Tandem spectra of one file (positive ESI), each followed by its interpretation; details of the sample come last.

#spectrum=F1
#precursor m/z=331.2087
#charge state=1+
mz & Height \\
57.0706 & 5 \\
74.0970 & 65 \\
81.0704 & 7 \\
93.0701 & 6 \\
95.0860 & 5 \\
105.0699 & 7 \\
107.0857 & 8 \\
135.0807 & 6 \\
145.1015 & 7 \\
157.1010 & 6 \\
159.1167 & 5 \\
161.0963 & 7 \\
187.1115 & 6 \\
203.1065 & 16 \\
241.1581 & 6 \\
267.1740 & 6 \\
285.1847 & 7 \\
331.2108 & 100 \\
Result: Composition C15H32NaO6+; not identified further. Another ion of the same compound would help confirm this. Elutes at 3.4 min.

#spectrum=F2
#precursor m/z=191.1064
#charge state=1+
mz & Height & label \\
80.9456 & 16 &  \\
93.0703 & 36 & C7H9+ \\
105.0701 & 36 & C8H9+ \\
105.9633 & 16 &  \\
107.0857 & 25 & C8H11+ \\
109.0651 & 100 & C7H9O+ \\
116.9663 & 37 &  \\
119.0856 & 21 & C9H11+ \\
133.1014 & 26 &  \\
135.0442 & 29 & C8H7O2+ \\
135.0804 & 29 & C9H11O+ \\
135.1169 & 22 &  \\
139.9822 & 55 &  \\
145.1011 & 76 &  \\
147.1167 & 22 &  \\
154.9692 & 15 &  \\
167.9770 & 87 &  \\
191.1063 & 65 & C12H15O2+ precursor \\
Result: Best ion formula, uncertain: C12H15O2+. Elutes at 3.4 min.

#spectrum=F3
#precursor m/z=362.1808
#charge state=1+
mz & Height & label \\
74.0970 & 69 &  \\
85.0654 & 21 & C5H9O+ \\
95.0860 & 14 & C7H11+ \\
99.0442 & 12 & C5H7O2+ \\
107.0858 & 30 & C8H11+ \\
121.1011 & 12 &  \\
135.0801 & 11 & C9H11O+ \\
147.0802 & 13 &  \\
149.0597 & 15 & C9H9O2+ \\
149.0960 & 15 & C10H13O+ \\
151.0388 & 31 & C8H7O3+ \\
167.1064 & 63 & C10H15O2+ \\
178.0620 & 13 & C10H10O3+• \\
187.1115 & 11 & C13H15O+ \\
263.1274 & 100 & C15H19O4+ \\
264.1307 & 19 &  \\
281.1369 & 22 &  \\
285.1848 & 11 &  \\
Result: Best ion formula, uncertain: C16H28NO8+. Elutes at 3.3 min.

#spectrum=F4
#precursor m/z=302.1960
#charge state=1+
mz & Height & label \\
74.0968 & 53 & C4H12N+ \\
81.0702 & 21 & C6H9+ \\
85.0651 & 19 & C5H9O+ \\
93.0705 & 26 & C7H9+ \\
95.0860 & 24 & C7H11+ \\
107.0859 & 26 & C8H11+ \\
109.1012 & 28 & C8H13+ \\
119.0855 & 19 & C9H11+ \\
121.1010 & 22 &  \\
123.0803 & 19 & C8H11O+ \\
133.1011 & 20 &  \\
157.1009 & 21 &  \\
185.1322 & 18 & C14H17+ \\
209.1163 & 27 &  \\
218.1993 & 20 &  \\
231.1367 & 22 &  \\
246.2214 & 100 &  \\
259.1328 & 37 &  \\
Result: Best ion formula, uncertain: C15H28NO5+. Elutes at 3.3 min.

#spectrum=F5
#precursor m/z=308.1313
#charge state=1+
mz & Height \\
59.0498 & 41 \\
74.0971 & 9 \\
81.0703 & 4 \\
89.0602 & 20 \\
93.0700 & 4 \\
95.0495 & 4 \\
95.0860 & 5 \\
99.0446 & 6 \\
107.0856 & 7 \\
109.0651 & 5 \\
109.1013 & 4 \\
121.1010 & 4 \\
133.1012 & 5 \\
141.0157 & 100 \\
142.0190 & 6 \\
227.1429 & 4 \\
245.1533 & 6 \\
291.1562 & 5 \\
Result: Fragments with one fitting formula: 109.0651 C7H9O+, 107.0856 C8H11+, 99.0446 C5H7O2+, 89.0602 C4H9O2+. Formula: undetermined. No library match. Elutes at 3.3 min.

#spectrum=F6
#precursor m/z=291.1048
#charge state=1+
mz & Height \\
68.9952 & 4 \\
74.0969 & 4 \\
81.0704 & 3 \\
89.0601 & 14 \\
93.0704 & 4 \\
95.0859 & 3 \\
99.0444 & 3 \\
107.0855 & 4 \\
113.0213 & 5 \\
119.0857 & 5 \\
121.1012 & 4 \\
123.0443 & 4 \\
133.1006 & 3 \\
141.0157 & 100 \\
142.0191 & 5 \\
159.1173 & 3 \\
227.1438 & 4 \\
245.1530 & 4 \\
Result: Fragments with one fitting formula: 89.0601 C4H9O2+. Candidate ion formulas, none certain: C10H20NaO8+, score 0.17. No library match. Elutes at 3.3 min.

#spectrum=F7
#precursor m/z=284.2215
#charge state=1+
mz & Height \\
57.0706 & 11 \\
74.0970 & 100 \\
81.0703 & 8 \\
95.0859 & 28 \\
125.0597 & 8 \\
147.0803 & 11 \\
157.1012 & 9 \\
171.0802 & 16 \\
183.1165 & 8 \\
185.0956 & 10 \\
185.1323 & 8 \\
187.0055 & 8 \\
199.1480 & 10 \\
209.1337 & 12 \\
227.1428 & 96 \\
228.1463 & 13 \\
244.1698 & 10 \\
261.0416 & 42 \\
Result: Best ion formula, uncertain: C16H30NO3+. Much of the strong signal is not assigned to this ion. Elutes at 3.4 min.

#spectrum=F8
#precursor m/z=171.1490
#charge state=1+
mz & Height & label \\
55.0549 & 53 & C4H7+ \\
57.0341 & 78 & C3H5O+ \\
72.0450 & 97 & C3H6NO+ \\
83.0860 & 49 & C6H11+ \\
89.0713 & 100 & C3H9N2O+ \\
90.9036 & 17 &  \\
97.1016 & 26 & C7H13+ \\
130.9665 & 16 &  \\
131.0855 & 26 &  \\
131.9298 & 18 &  \\
132.0804 & 22 &  \\
143.0858 & 14 &  \\
145.1011 & 21 &  \\
146.0812 & 44 &  \\
148.9770 & 41 &  \\
149.9402 & 32 &  \\
150.0140 & 18 &  \\
171.1491 & 80 & C9H19N2O+ precursor \\
Result: C9H19N2O+; most likely C9H18N2O as [M+H]+. No structure assigned. Elutes at 3.4 min.

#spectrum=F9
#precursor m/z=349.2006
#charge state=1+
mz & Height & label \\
74.0970 & 100 &  \\
93.0698 & 14 & C7H9+ \\
95.0859 & 18 & C7H11+ \\
99.0443 & 23 & C5H7O2+ \\
107.0857 & 20 & C8H11+ \\
109.0651 & 16 & C7H9O+ \\
109.1015 & 18 & C8H13+ \\
119.0852 & 13 & C9H11+ \\
121.1011 & 13 &  \\
123.0808 & 16 & C8H11O+ \\
133.1010 & 15 &  \\
135.0799 & 14 & C9H11O+ \\
149.0963 & 15 & C10H13O+ \\
227.1423 & 18 &  \\
263.1246 & 13 &  \\
285.1842 & 15 &  \\
331.1907 & 20 & C20H27O4+ \\
349.1985 & 46 & C20H29O5+ precursor \\
Result: C20H29O5+; most likely C20H28O5 as [M+H]+. No structure assigned. Elutes at 3.5 min.
Chance of each structure for C20H28O5 [M+H]+: 6% CC(C)C12C=C3C(O)CC4C5(C)CCC(OC5=O)C4(C)C3(CC1)OO2; 6% Gibberellin A53, C=C1CC23CC1(O)CCC2C1(C)CCCC(C)(C(=O)O)C1C3C(=O)O; 5% Tricholomalide A, C=C1COC2C3C(=O)CC(C(C)C)C3(C)CC3OC(=O)CC3(C)C12O; 83% something else

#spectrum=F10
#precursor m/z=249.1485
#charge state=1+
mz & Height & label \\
59.0498 & 28 & C3H7O+ \\
81.0703 & 22 & C6H9+ \\
93.0704 & 28 & C7H9+ \\
95.0858 & 27 & C7H11+ \\
99.0445 & 34 & C5H7O2+ \\
105.0703 & 27 & C8H9+ \\
107.0857 & 34 & C8H11+ \\
109.0650 & 31 & C7H9O+ \\
121.0650 & 26 & C8H9O+ \\
135.0800 & 24 & C9H11O+ \\
145.1010 & 28 &  \\
149.0961 & 29 & C10H13O+ \\
151.0615 & 100 &  \\
189.1278 & 35 & C13H17O+ \\
191.1069 & 30 & C12H15O2+ \\
209.1321 & 33 &  \\
231.1378 & 26 & C15H19O2+ \\
249.1474 & 37 & C15H21O3+ precursor \\
Result: C15H21O3+; most likely C15H20O3 as [M+H]+. No structure assigned. Elutes at 3.3 min.
Chance of each structure: 6% Eremofortin B, C=C(C)C1CC2(C)C(=CC1=O)C1OC1C(O)C2C as [M+H]+; 4% Dihydroartemisinin, CC1CCC2C(C)C(O)OC3OC4(C)CCC1C32OO4 as [M+H-2H2O]+; 90% something else

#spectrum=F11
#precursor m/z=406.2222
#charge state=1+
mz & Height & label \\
58.0658 & 96 & C3H8N+ \\
60.0450 & 21 & C2H6NO+ \\
74.0970 & 100 & C4H12N+ \\
81.0704 & 17 & C6H9+ \\
100.0761 & 37 & C5H10NO+ \\
107.0858 & 20 & C8H11+ \\
109.0654 & 21 & C7H9O+ \\
145.1013 & 27 &  \\
161.0595 & 16 & C10H9O2+ \\
195.1174 & 18 & C15H15+ \\
251.1792 & 71 & C19H23+ \\
269.1904 & 29 & C19H25O+ \\
283.1690 & 55 & C19H23O2+ \\
311.1627 & 23 &  \\
329.1726 & 33 &  \\
329.2106 & 99 &  \\
330.2135 & 24 &  \\
406.2208 & 96 & C22H32NO6+ precursor \\
Result: Best ion formula, uncertain: C22H32NO6+. Elutes at 3.3 min.

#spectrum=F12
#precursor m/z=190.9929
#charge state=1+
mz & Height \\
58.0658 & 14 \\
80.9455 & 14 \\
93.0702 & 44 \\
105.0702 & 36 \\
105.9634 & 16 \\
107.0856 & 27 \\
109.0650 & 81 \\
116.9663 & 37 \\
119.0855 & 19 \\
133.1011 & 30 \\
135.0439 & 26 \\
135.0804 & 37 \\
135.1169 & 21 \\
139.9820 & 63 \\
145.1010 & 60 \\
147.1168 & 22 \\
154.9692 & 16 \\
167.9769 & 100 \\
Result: Likely inorganic or metal-containing ion. A better scan would help confirm this. Elutes at 3.4 min.

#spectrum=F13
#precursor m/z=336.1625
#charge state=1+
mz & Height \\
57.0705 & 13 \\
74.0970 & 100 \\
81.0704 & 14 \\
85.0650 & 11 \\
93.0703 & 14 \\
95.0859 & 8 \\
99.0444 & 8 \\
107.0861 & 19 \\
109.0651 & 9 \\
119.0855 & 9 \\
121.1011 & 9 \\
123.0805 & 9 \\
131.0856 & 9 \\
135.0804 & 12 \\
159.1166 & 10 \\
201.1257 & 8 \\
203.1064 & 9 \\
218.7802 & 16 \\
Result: Candidate ion formulas, none certain: C18H26NO3S+, score 0.83. Top candidate: [M+H]+ of C18H25NO3S. Under C18H26NO3S+: main product ions: 203.1064 C13H15O2+, 135.0804 C9H11O+, 123.0805 C8H11O+, 119.0855 C9H11+, 109.0651 C7H9O+, 107.0861 C8H11+, 99.0444 C5H7O2+, 95.0859 C7H11+, 93.0703 C7H9+, 85.0650 C5H9O+, 81.0704 C6H9+, 74.0970 C4H12N+, 57.0705 C4H9+. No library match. Elutes at 3.3 min.

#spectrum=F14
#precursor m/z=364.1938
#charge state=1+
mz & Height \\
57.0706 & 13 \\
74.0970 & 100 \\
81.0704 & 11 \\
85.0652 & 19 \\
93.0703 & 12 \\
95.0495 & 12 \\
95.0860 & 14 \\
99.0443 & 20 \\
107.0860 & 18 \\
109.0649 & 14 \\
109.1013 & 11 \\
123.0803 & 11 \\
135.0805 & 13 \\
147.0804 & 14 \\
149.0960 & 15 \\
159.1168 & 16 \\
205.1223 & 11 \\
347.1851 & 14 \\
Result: Candidate ion formulas, none certain: C20H30NO3S+, score 0.82. Top candidate: [M+H]+ of C20H29NO3S. Under C20H30NO3S+: fragments: 205.1223 C13H17O2+, 149.0960 C10H13O+, 135.0805 C9H11O+, 123.0803 C8H11O+, 109.1013 C8H13+, 109.0649 C7H9O+, 107.0860 C8H11+, 99.0443 C5H7O2+, 95.0860 C7H11+, 95.0495 C6H7O+, 93.0703 C7H9+, 85.0652 C5H9O+, 81.0704 C6H9+, 74.0970 C4H12N+, 57.0706 C4H9+. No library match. Elutes at 3.3 min.

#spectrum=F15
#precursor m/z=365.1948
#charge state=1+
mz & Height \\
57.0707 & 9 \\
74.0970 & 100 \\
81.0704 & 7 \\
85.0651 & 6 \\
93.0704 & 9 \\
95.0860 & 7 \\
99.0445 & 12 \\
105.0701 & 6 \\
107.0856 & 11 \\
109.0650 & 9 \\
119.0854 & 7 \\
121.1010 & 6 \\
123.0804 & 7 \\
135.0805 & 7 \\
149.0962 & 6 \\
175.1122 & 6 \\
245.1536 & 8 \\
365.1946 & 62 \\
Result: Composition C20H29O6+; not identified further. Much of the strong signal is not assigned to this ion. Elutes at 3.2 min.

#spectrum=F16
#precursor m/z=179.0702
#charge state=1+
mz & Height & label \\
55.0185 & 41 & C3H3O+ \\
91.0547 & 20 & C7H7+ \\
93.0703 & 26 & C7H9+ \\
95.0496 & 19 & C6H7O+ \\
105.0702 & 29 & C8H9+ \\
107.0858 & 20 & C8H11+ \\
116.9665 & 19 &  \\
119.0493 & 46 & C8H7O+ \\
119.0856 & 17 &  \\
121.1013 & 43 &  \\
123.0440 & 23 & C7H7O2+ \\
133.0649 & 27 & C9H9O+ \\
135.0808 & 16 & C9H11O+ \\
139.9820 & 33 &  \\
147.0440 & 100 & C9H7O2+ \\
161.0596 & 60 & C10H9O2+ \\
174.9847 & 22 &  \\
179.0702 & 50 & C10H11O3+ precursor \\
Result: Tentatively Coniferyl aldehyde, COc1cc(C=CC=O)ccc1O (C10H10O3, [M+H]+). Elutes at 3.2 min.
Chance of each structure for C10H10O3 [M+H]+: 59% Coniferyl aldehyde, COc1cc(C=CC=O)ccc1O; 7% 3-(3-hydroxy-4-methoxyphenyl)prop-2-enal, COc1ccc(C=CC=O)cc1O; 3% Methyl 4-hydroxycinnamate, COC(=O)C=Cc1ccc(O)cc1; 31% something else

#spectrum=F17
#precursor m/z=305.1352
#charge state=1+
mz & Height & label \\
74.0968 & 5 &  \\
81.0702 & 4 & C6H9+ \\
89.0601 & 22 & C4H9O2+ \\
93.0701 & 5 & C7H9+ \\
95.0858 & 5 & C7H11+ \\
107.0859 & 7 & C8H11+ \\
119.0856 & 5 & C9H11+ \\
121.1011 & 4 &  \\
141.0157 & 100 & C4H6NaO4+ \\
219.0837 & 5 &  \\
231.1375 & 4 & C15H19O2+ \\
241.1221 & 4 &  \\
243.1394 & 6 &  \\
246.2212 & 33 &  \\
247.2242 & 6 &  \\
259.1325 & 5 &  \\
289.1421 & 4 &  \\
305.1357 & 41 & C15H22NaO5+ precursor \\
Result: C15H22NaO5+; most likely C15H22O5 as [M+Na]+. No structure assigned. Another ion of the same compound would help confirm this. Elutes at 3.3 min.

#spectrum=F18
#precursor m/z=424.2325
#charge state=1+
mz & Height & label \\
57.0705 & 9 & C4H9+ \\
58.0658 & 32 & C3H8N+ \\
74.0969 & 100 & C4H12N+ \\
88.0760 & 15 & C4H10NO+ \\
114.0915 & 17 & C6H12NO+ \\
177.1269 & 9 & C12H17O+ \\
205.1225 & 11 & C13H17O2+ \\
231.1376 & 12 & C15H19O2+ \\
251.1267 & 6 &  \\
277.1432 & 6 & C16H21O4+ \\
283.1688 & 7 & C19H23O2+ \\
301.1792 & 8 &  \\
304.1911 & 13 & C18H26NO3+ \\
329.1722 & 7 &  \\
346.2010 & 16 & C20H28NO4+ \\
347.1829 & 19 &  \\
364.2113 & 49 &  \\
365.2165 & 11 &  \\
Result: Best ion formula, uncertain: C22H34NO7+. Elutes at 3.4 min.

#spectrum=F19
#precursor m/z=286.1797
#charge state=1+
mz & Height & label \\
74.0970 & 63 & C4H12N+ \\
81.0704 & 13 & C6H9+ \\
95.0860 & 31 & C7H11+ \\
107.0859 & 11 & C8H11+ \\
131.0854 & 11 &  \\
147.0802 & 18 &  \\
157.1006 & 11 &  \\
171.0803 & 20 & C12H11O+ \\
171.1173 & 12 &  \\
185.0957 & 12 & C13H13O+ \\
185.1330 & 12 & C14H17+ \\
199.1494 & 13 & C15H19+ \\
209.1331 & 16 & C16H17+ \\
227.1427 & 100 & C16H19O+ \\
228.1467 & 26 &  \\
243.1368 & 11 &  \\
244.1687 & 11 &  \\
286.1807 & 35 & C18H24NO2+ precursor \\
Result: C18H24NO2+; most likely C18H23NO2 as [M+H]+. No structure assigned. Elutes at 3.4 min.

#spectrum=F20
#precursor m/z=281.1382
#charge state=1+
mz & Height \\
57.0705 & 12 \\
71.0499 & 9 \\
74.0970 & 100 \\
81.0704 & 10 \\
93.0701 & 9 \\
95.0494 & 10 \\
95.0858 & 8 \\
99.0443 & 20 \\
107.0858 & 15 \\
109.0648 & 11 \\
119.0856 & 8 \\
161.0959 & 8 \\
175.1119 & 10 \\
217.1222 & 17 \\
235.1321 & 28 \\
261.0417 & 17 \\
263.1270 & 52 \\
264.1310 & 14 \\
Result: C15H21O5+; most likely C15H20O5 as [M+H]+. No structure assigned. Elutes at 3.4 min.

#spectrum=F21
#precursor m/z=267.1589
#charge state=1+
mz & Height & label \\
74.0970 & 34 &  \\
81.0703 & 30 & C6H9+ \\
93.0702 & 32 & C7H9+ \\
95.0496 & 43 & C6H7O+ \\
95.0860 & 44 & C7H11+ \\
99.0444 & 76 & C5H7O2+ \\
107.0858 & 42 & C8H11+ \\
109.0651 & 32 & C7H9O+ \\
121.1012 & 38 &  \\
123.0807 & 42 & C8H11O+ \\
125.0600 & 42 & C7H9O2+ \\
149.0961 & 50 & C10H13O+ \\
167.1068 & 33 & C10H15O2+ \\
189.1276 & 41 & C13H17O+ \\
191.1064 & 52 & C12H15O2+ \\
209.1158 & 100 &  \\
231.1383 & 32 & C15H19O2+ \\
249.1480 & 54 & C15H21O3+ \\
Result: C15H23O4+; most likely C15H22O4 as [M+H]+. No structure assigned. Elutes at 3.3 min.

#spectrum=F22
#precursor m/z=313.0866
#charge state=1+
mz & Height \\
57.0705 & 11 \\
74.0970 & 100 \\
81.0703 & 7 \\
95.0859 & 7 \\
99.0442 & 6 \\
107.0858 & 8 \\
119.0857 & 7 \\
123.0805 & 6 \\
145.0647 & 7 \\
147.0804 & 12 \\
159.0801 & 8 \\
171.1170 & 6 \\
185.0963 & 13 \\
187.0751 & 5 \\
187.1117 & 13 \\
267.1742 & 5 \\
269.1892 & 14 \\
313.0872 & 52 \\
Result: Fragments with one fitting formula: 145.0647 C10H9O+, 123.0805 C8H11O+, 119.0857 C9H11+, 107.0858 C8H11+, 99.0442 C5H7O2+, 95.0859 C7H11+, 81.0703 C6H9+, 74.0970 C4H12N+. Formula: undetermined. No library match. Elutes at 3.3 min.

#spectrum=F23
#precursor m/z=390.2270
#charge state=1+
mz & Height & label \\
60.0450 & 11 &  \\
74.0969 & 38 &  \\
107.0857 & 16 & C8H11+ \\
133.1011 & 10 &  \\
147.0803 & 15 &  \\
159.0803 & 47 & C11H11O+ \\
185.0958 & 26 & C13H13O+ \\
241.1951 & 12 & C18H25+ \\
251.1788 & 27 &  \\
267.1740 & 13 & C19H23O+ \\
269.1895 & 21 & C19H25O+ \\
287.2003 & 18 & C19H27O2+ \\
297.1844 & 28 & C20H25O2+ \\
313.1791 & 100 &  \\
314.1819 & 29 &  \\
315.1942 & 24 &  \\
331.1887 & 10 &  \\
390.2306 & 13 & C22H32NO5+ precursor \\
Result: Composition C22H32NO5+; not identified further. Elutes at 3.5 min.

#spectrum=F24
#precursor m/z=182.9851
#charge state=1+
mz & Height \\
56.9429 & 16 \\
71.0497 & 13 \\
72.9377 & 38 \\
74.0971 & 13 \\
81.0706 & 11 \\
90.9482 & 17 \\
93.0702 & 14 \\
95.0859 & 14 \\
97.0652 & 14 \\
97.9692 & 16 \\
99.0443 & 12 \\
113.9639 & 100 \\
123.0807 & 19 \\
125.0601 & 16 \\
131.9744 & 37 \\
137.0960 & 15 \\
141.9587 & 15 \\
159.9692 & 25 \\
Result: Likely inorganic or metal-containing ion. A better scan would help confirm this. Elutes at 3.3 min.

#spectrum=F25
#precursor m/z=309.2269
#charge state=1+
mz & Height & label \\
57.0342 & 8 & C3H5O+ \\
57.0706 & 7 & C4H9+ \\
59.0498 & 100 & C3H7O+ \\
74.0970 & 84 &  \\
81.0703 & 7 & C6H9+ \\
93.0704 & 6 & C7H9+ \\
99.0444 & 7 & C5H7O2+ \\
105.0700 & 5 & C8H9+ \\
107.0857 & 15 & C8H11+ \\
109.0650 & 6 & C7H9O+ \\
117.0914 & 7 & C6H13O2+ \\
119.0855 & 5 & C9H11+ \\
121.1010 & 6 &  \\
133.1010 & 6 &  \\
167.1065 & 8 & C10H15O2+ \\
227.1423 & 6 &  \\
245.1534 & 8 &  \\
291.1564 & 6 &  \\
Result: C15H33O6+; most likely C15H32O6 as [M+H]+. No structure assigned. Elutes at 3.3 min.
Chance of each structure for C15H32O6 [M+H]+: 14% PPG (5), CC(O)COC(C)COC(C)COC(C)COC(C)CO; 3% 2-[2-(2-hydroxypropoxy)propoxy]-7-methyloctane-1,5,7-triol, CC(O)COC(C)COC(CO)CCC(O)CC(C)(C)O; 83% something else

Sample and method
Source given for the study: environmental samples
Instrument: Q Exactive HF
Preparation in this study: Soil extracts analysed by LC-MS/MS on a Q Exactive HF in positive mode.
Method: positive mode LC-MS/MS, Q Exactive HF
Setting: forest
Material: forest soil
Project: Tuebingen Forest Soil Meta-Metabolome
